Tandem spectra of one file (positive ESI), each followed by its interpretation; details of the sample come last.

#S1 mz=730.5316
89.060 (24) C4H9O2+
133.086 (14)
177.112 (4)
255.231 (100) C16H31O2+
256.235 (18)
Assignment: Likely CCCCCCCCCCCCCC(=O)OCCOCCOCCOCCOCCOCCOCCOCCOCCOCCOCCO or a close isomer (C36H72O13, [M+NH4]+). Class: Fatty Acyls. RT 336 s.
Possible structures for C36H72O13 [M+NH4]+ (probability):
CCCCCCCCCCCCCC(=O)OCCOCCOCCOCCOCCOCCOCCOCCOCCOCCOCCO (74%)
not listed (26%)

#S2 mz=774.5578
87.044 (4) C4H7O2+
89.060 (26) C4H9O2+
133.086 (16)
177.112 (5) C8H17O4+
255.231 (100) C16H31O2+
256.235 (18)
Assignment: Likely CCCCCCCCCCCCCC(=O)OCCOCCOCCOCCOCCOCCOCCOCCOCCOCCOCCOCCO or a close isomer (C38H76O14, [M+NH4]+). RT 336 s.
Possible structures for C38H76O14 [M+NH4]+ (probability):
CCCCCCCCCCCCCC(=O)OCCOCCOCCOCCOCCOCCOCCOCCOCCOCCOCCOCCO (71%)
not listed (29%)

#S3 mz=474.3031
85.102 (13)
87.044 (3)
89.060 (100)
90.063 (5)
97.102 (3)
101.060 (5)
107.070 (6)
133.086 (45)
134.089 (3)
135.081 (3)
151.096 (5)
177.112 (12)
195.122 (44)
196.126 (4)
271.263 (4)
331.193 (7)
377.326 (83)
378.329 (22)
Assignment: Small ions: 107.070 C4H11O3+, 89.060 C4H9O2+, 85.102 C6H13+. Possible markers: 89.060 (polyethylene glycol unit). Ranked ion formulas (unconfirmed): C22H45NNaO8+ (81% of fragment height). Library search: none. RT 335 s.

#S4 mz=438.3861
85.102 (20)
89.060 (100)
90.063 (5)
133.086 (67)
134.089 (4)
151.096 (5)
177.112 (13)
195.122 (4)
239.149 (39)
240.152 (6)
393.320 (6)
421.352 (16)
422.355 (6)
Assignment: Small ions: 89.060 C4H9O2+, 85.102 C6H13+. Possible markers: 89.060 (polyethylene glycol unit). No confident formula. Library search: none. RT 336 s.

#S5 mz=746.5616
85.102 (14) C6H13+
87.045 (12) C4H7O2+
89.060 (100) C4H9O2+
90.063 (5)
97.102 (4) C7H13+
111.117 (3)
117.091 (10) C6H13O2+
131.070 (4)
133.086 (59)
134.089 (4)
177.112 (20) C8H17O4+
221.138 (4)
271.263 (5) C17H35O2+
315.289 (3)
746.563 (4) precursor
Assignment: Tentatively CCCCCCCCCCCCCOCCOCCOCCOCCOCCOCCOCCOCCOCCOCCOCCOCCO or a related isomer (C37H76O13, [M+NH4]+). RT 337 s.
Possible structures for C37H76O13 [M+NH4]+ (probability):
CCCCCCCCCCCCCOCCOCCOCCOCCOCCOCCOCCOCCOCCOCCOCCOCCO (37%)
CC(C)CCCCCCCCCCOCCOCCOCCOCCOCCOCCOCCOCCOCCOCCOCCOCCO (4%)
not listed (59%)

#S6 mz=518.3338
85.102 (15) C6H13+
87.044 (4)
89.060 (100) C4H9O2+
90.063 (4)
97.102 (4) C7H13+
117.091 (3)
133.086 (61)
134.089 (5)
151.096 (5) C6H15O4+
177.112 (13) C8H17O4+
195.123 (4)
239.148 (28) C10H23O6+
240.152 (3)
271.263 (6) C17H35O2+
421.352 (82) C23H49O6+
422.355 (26)
Assignment: Tentatively CCCCCCCCCCCCCOCCOCCOCCOCCOCCOS(=O)(=O)O or a related isomer (C23H48O9S, [M+NH4]+). RT 337 s.
Possible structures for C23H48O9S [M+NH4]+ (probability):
CCCCCCCCCCCCCOCCOCCOCCOCCOCCOS(=O)(=O)O (70%)
not listed (30%)

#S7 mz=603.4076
81.070 (1) C6H9+
83.086 (2) C6H11+
85.102 (2) C6H13+
87.045 (2) C4H7O2+
89.060 (8) C4H9O2+
95.086 (1) C7H11+
97.102 (2) C7H13+
101.060 (1) C5H9O2+
107.086 (1) C8H11+
109.103 (1)
111.044 (1) C6H7O2+
111.081 (1) C7H11O+
117.091 (1) C6H13O2+
125.096 (2) C8H13O+
133.086 (5)
157.086 (1) C8H13O3+
175.096 (2) C8H15O4+
177.112 (1) C8H17O4+
185.081 (1) C9H13O4+
189.112 (1) C9H17O4+
213.112 (5) C11H17O4+
227.127 (2) C12H19O4+
283.263 (1) C18H35O2+
375.198 (1) C16H32NaO8+
413.288 (1) C21H42NaO6+
441.320 (4) C23H46NaO6+
569.373 (1)
603.407 (100) precursor
Assignment: C30H60NaO10+; most likely C30H60O10 as [M+Na]+. No structure assigned. Another ion of the same compound would help confirm this. RT 338 s.

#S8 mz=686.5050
89.060 (22) C4H9O2+
133.086 (14)
177.112 (4)
255.231 (100) C16H31O2+
256.235 (19)
Assignment: Tentatively CCCCCCCCCCCCCC(=O)OCCOCCOCCOCCOCCOCCOCCOCCOCCOCCO or a related isomer (C34H68O12, [M+NH4]+). RT 337 s.
Possible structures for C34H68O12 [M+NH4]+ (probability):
CCCCCCCCCCCCCC(=O)OCCOCCOCCOCCOCCOCCOCCOCCOCCOCCO (63%)
not listed (37%)

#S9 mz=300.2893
81.070 (24) C6H9+
83.086 (27) C6H11+
85.102 (24) C6H13+
90.055 (7) C3H8NO2+
95.086 (37) C7H11+
96.090 (6)
97.102 (23) C7H13+
98.105 (4)
109.101 (23) C8H13+
110.105 (4)
111.117 (9) C8H15+
119.087 (4)
121.101 (5) C9H13+
123.117 (12) C9H15+
133.101 (8)
135.117 (5) C10H15+
137.132 (5) C10H17+
147.117 (6) C11H15+
161.132 (5) C12H17+
240.236 (21)
245.226 (6)
246.229 (6)
255.210 (7)
263.241 (5)
282.279 (22) C18H36NO+
283.267 (66)
284.266 (17)
300.289 (100) precursor
Assignment: Ion formula C18H38NO2+; adduct and structure open. May be an in-source fragment. RT 335 s.

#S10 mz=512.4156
85.102 (17) C6H13+
87.045 (5) C4H7O2+
89.060 (100) C4H9O2+
90.063 (4)
97.102 (4) C7H13+
117.091 (5) C6H13O2+
133.086 (55)
134.089 (5)
177.112 (18) C8H17O4+
257.247 (7) C16H33O2+
301.273 (5)
327.201 (9) C14H31O8+
495.389 (11) C26H55O8+
496.392 (5)
Assignment: Likely Dodecylheptaglycol, CCCCCCCCCCCCOCCOCCOCCOCCOCCOCCOCCO or a close isomer (C26H54O8, [M+NH4]+). Class: Organooxygen compounds. RT 336 s.
Possible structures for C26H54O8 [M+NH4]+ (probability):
Dodecylheptaglycol, CCCCCCCCCCCCOCCOCCOCCOCCOCCOCCOCCO (70%)
not listed (30%)

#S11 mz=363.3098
85.102 (21) C6H13+
87.045 (13) C4H7O2+
89.060 (100)
90.063 (5)
97.101 (3)
103.039 (18) C4H7O3+
103.076 (10) C5H11O2+
107.071 (13) C4H11O3+
119.070 (9) C5H11O3+
133.086 (37)
147.065 (6) C6H11O4+
151.096 (9) C6H15O4+
165.076 (6) C6H13O5+
177.112 (7)
195.123 (20) C8H19O5+
251.046 (13)
363.310 (6) precursor
Assignment: Tentatively 3,6,9,12-Tetraoxatetracosan-1-ol, CCCCCCCCCCCCOCCOCCOCCOCCO or a related isomer (C20H42O5, [M+H]+). Class: Organooxygen compounds. RT 338 s.
Possible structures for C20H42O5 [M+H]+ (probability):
3,6,9,12-Tetraoxatetracosan-1-ol, CCCCCCCCCCCCOCCOCCOCCOCCO (18%)
2-[2-[2-[2-(3-methylundecoxy)ethoxy]ethoxy]ethoxy]ethanol, CCCCCCCCC(C)CCOCCOCCOCCOCCO (4%)
not listed (78%)

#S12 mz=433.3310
81.070 (33) C6H9+
83.086 (25) C6H11+
85.102 (25) C6H13+
87.044 (35) C4H7O2+
89.060 (86)
95.086 (38) C7H11+
97.101 (21) C7H13+
107.049 (26) C7H7O+
107.086 (19) C8H11+
109.103 (25)
119.086 (17) C9H11+
123.117 (16) C9H15+
133.087 (51)
133.103 (19)
135.117 (17) C10H15+
145.101 (16) C11H13+
147.117 (16) C11H15+
171.138 (27) C10H19O2+
177.112 (17)
189.091 (25) C12H13O2+
273.257 (27) C20H33+
315.268 (21) C22H35O+
373.309 (18) C25H41O2+
379.300 (15) C27H39O+
397.309 (73) C27H41O2+
398.313 (29)
415.320 (100) C27H43O3+
416.323 (38)
Assignment: Best ion formula, uncertain: C27H45O4+. RT 340 s.

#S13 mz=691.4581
81.070 (2) C6H9+
83.086 (2) C6H11+
85.102 (1) C6H13+
87.045 (3) C4H7O2+
89.060 (12) C4H9O2+
90.064 (1)
93.070 (1) C7H9+
95.087 (2)
97.103 (2)
101.060 (2) C5H9O2+
107.086 (1) C8H11+
109.101 (2) C8H13+
115.076 (1) C6H11O2+
117.091 (2) C6H13O2+
119.087 (1)
121.102 (1) C9H13+
125.098 (2)
133.086 (6)
135.118 (1)
175.096 (1) C8H15O4+
177.112 (2) C8H17O4+
184.076 (1)
189.112 (1) C9H17O4+
227.131 (2)
309.278 (4)
447.347 (1)
463.250 (1) C20H40NaO10+
691.459 (100) precursor
Assignment: Best ion formula, uncertain: C34H68NaO12+. Another ion of the same compound would help confirm this. RT 338 s.

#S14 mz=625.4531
89.060 (18) C4H9O2+
133.086 (9)
215.127 (7) C11H19O4+
255.231 (100) C16H31O2+
256.235 (20)
Assignment: Likely CCCCCCCCCCCCCC(=O)OCCOCCOCCOCCOCCOCCOCCOCCOCCO or a close isomer (C32H64O11, [M+H]+). RT 338 s.
Possible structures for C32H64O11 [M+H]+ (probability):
CCCCCCCCCCCCCC(=O)OCCOCCOCCOCCOCCOCCOCCOCCOCCO (71%)
not listed (29%)

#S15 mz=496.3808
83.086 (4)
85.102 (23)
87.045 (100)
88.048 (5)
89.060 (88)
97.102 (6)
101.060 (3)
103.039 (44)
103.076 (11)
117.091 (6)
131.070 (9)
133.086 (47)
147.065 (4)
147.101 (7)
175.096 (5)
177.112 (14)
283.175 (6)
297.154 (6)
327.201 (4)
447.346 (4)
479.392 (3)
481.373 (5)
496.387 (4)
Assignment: Small ions: 131.070 C6H11O3+, 117.091 C6H13O2+, 103.076 C5H11O2+, 103.039 C4H7O3+, 97.102 C7H13+, 89.060 C4H9O2+, 87.045 C4H7O2+, 85.102 C6H13+. Possible markers: 89.060 (polyethylene glycol unit). No confident formula. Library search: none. RT 339 s.

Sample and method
Listed for the study as a whole: Homo sapiens, environmental samples
Mass spectrometer: Orbitrap (Q-Exactive)
Study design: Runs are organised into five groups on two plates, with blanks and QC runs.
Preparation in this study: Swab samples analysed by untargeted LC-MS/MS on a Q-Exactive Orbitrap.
Material: swab
Accession: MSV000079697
